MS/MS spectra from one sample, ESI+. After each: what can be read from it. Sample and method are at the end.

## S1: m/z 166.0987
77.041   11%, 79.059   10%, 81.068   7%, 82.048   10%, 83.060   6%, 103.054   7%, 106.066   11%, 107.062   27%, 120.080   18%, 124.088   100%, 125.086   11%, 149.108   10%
Losses from the precursor: C2H2O to 124.088. Fragments with one fitting formula: 106.066 C7H8N+, 83.060 C4H7N2+. Retention time: 419 s.

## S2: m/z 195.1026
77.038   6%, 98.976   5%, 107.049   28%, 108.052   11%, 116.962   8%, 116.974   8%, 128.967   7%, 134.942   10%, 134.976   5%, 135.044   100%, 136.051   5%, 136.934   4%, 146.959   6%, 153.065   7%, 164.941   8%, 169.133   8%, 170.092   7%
Best ion formula, uncertain: C11H15O3+. The call may need more than this one scan. Retention time: 81 s.
Peak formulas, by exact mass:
  77.038: C6H5+
  107.049: C7H7O+ (loss of C4H8O2)
  135.044: C8H7O2+ (loss of C3H8O)

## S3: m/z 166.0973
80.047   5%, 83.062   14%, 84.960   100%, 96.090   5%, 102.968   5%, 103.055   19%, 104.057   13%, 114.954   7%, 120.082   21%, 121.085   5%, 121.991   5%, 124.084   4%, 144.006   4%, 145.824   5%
Best ion formula, uncertain: C8H12N3O+. The call may need more than this one scan. Some main peaks are unassigned, so the spectrum may be mixed. Retention time: 199 s.

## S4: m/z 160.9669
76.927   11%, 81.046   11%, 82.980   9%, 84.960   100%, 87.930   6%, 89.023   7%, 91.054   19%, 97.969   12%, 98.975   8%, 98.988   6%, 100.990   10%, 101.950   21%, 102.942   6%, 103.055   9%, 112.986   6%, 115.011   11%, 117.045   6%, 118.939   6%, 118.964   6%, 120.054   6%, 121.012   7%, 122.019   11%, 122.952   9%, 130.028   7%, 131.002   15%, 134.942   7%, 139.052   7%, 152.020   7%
Unknown. Retention time: 229 s.

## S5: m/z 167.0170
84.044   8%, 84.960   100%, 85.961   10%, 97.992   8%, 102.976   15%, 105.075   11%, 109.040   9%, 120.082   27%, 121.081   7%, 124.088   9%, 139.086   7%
Likely inorganic or metal-containing ion. Retention time: 300 s.

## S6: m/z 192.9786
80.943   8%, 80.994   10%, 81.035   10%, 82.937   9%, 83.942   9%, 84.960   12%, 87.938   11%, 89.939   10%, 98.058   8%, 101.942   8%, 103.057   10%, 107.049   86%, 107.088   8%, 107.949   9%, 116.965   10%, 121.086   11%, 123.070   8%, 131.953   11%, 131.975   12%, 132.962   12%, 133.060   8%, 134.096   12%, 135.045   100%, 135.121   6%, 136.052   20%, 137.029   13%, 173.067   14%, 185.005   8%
Not annotated. Retention time: 66 s.

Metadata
MS platform: maXis
Method: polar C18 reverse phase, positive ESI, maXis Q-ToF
Run type: blank
Title: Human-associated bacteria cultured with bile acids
